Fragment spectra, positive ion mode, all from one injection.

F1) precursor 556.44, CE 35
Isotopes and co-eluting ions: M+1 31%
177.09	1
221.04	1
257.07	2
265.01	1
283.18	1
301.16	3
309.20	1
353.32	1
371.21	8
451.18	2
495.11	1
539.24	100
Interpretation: Ion formula probably C28H62NO9+. The call may need more than this one scan. RT = 5956 s

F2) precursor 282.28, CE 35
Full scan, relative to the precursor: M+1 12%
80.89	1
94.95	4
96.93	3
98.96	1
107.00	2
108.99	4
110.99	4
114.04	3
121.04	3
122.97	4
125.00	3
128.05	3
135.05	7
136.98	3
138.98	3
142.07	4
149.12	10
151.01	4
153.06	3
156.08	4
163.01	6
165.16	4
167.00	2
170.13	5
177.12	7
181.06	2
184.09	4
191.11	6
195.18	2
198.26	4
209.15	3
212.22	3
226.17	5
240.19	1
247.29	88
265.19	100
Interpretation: Ion formula probably C18H36NO+. The call may need more than this one scan. RT = 6005 s

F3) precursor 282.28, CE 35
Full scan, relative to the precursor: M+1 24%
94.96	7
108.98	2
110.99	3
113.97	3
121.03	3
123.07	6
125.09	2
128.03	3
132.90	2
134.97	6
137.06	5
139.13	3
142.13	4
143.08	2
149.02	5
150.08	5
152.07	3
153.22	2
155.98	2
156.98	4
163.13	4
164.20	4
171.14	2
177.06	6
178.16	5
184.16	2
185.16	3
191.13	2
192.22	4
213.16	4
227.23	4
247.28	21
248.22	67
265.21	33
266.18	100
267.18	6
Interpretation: Ion formula probably C18H36NO+. The call may need more than this one scan. RT = 5957 s

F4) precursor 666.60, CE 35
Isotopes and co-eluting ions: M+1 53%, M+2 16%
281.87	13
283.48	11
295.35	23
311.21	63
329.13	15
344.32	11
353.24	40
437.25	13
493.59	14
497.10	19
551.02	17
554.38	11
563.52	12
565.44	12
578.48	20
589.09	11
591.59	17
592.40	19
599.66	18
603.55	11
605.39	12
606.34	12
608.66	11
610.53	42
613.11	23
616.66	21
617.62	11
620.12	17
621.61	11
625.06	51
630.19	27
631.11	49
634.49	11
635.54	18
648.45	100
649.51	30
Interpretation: Ion formula probably C41H80NO5+. The call may need more than this one scan. RT = 5984 s

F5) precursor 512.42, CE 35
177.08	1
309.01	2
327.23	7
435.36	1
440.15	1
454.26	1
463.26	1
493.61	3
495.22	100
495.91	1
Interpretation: Ion formula probably C26H58NO8+. The call may need more than this one scan. RT = 5976 s

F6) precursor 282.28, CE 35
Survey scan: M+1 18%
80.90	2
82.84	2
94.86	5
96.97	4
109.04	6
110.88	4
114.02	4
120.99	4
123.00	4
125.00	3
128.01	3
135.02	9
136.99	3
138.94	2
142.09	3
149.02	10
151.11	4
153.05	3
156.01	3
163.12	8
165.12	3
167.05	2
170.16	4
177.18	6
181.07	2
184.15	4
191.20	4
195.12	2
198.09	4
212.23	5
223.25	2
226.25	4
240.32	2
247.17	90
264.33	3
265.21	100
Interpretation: Ion formula probably C18H36NO+. The call may need more than this one scan. RT = 5979 s

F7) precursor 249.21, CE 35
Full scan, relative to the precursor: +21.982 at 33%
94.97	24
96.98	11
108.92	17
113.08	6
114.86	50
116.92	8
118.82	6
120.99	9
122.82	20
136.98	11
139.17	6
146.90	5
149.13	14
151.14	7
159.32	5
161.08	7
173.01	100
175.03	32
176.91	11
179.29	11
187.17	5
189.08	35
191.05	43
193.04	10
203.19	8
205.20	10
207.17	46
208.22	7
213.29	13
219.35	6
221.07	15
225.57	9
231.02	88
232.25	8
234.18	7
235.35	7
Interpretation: Ion formula probably C13H29O4+. The call may need more than this one scan. RT = 6023 s

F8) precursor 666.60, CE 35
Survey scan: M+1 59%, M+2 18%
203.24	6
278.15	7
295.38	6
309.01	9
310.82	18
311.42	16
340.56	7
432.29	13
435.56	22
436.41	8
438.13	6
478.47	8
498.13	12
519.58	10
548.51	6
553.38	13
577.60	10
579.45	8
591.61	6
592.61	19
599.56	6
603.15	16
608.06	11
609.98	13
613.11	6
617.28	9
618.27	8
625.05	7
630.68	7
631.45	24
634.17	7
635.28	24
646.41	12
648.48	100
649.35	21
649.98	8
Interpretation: Ion formula probably C41H80NO5+. The call may need more than this one scan. RT = 6007 s

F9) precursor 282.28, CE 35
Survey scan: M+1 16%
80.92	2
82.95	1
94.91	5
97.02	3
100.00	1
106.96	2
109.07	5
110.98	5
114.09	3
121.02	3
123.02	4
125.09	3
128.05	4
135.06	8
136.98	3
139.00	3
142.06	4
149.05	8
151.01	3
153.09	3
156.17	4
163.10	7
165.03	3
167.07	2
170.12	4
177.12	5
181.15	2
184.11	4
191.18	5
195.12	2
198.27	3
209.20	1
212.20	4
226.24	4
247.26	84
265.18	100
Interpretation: Ion formula probably C18H36NO+. The call may need more than this one scan. RT = 6008 s

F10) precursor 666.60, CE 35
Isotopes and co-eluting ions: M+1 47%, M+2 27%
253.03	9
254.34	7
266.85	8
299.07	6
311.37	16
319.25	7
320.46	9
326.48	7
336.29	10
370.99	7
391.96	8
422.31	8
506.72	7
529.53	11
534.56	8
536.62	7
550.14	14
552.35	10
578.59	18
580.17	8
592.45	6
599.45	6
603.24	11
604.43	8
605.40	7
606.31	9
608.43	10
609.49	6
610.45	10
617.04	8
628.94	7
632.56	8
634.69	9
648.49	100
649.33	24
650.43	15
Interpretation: Ion formula probably C41H80NO5+. The call may need more than this one scan. RT = 6010 s

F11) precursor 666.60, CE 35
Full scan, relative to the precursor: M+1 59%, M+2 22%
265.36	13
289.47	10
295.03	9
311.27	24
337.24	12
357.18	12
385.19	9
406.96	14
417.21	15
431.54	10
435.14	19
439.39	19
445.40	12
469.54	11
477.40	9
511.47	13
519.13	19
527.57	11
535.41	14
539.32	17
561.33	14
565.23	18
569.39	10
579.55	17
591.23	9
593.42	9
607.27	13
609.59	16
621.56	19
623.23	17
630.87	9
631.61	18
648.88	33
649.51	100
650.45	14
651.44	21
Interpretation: Ion formula probably C41H80NO5+. The call may need more than this one scan. RT = 5973 s

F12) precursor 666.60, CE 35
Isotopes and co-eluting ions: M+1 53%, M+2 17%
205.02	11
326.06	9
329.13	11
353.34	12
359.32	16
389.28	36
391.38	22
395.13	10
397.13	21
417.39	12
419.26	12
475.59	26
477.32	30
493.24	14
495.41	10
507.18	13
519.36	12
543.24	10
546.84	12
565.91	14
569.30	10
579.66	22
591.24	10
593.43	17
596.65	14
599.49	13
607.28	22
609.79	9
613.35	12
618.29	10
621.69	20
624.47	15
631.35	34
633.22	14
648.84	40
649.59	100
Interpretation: Ion formula probably C41H80NO5+. The call may need more than this one scan. RT = 6001 s

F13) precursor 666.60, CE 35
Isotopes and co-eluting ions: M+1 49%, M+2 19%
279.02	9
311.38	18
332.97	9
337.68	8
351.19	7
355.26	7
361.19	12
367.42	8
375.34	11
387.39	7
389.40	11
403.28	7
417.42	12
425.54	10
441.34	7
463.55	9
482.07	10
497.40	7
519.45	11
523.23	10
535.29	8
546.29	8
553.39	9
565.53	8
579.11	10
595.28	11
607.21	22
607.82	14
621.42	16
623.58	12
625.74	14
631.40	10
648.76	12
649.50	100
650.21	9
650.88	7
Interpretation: Ion formula probably C41H80NO5+. The call may need more than this one scan. RT = 6024 s

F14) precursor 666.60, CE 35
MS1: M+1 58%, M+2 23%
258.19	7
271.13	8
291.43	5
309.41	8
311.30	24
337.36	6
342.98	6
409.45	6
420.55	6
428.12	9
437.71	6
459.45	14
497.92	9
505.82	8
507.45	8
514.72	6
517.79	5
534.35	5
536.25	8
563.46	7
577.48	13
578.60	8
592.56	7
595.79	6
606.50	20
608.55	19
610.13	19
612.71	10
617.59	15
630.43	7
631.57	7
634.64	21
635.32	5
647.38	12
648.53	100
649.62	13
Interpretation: Ion formula probably C41H80NO5+. The call may need more than this one scan. RT = 6033 s

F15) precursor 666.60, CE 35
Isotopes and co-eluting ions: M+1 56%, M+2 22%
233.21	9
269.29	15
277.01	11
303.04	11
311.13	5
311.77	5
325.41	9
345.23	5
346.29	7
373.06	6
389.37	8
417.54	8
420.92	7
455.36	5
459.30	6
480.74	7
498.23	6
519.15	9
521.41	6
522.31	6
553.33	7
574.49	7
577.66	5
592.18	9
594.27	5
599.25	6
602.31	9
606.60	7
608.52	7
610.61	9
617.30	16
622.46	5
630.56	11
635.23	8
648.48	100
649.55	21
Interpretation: Ion formula probably C41H80NO5+. The call may need more than this one scan. RT = 5981 s

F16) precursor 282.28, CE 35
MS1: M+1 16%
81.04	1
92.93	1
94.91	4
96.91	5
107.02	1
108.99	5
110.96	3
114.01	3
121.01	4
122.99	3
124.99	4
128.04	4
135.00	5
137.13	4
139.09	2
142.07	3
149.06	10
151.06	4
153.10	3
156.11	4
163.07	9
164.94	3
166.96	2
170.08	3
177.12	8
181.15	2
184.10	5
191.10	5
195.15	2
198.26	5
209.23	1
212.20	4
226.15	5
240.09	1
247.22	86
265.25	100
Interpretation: Ion formula probably C18H36NO+. The call may need more than this one scan. RT = 5976 s

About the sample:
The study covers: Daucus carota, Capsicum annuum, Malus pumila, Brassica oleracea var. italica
Mass spectrometer: LTQ-FT (Thermo Fisher Scientific)
Sample: isolate: KDRI2022_SE62_KP010; organism: Citrus unshiu; tissue: peeled fruit
Study: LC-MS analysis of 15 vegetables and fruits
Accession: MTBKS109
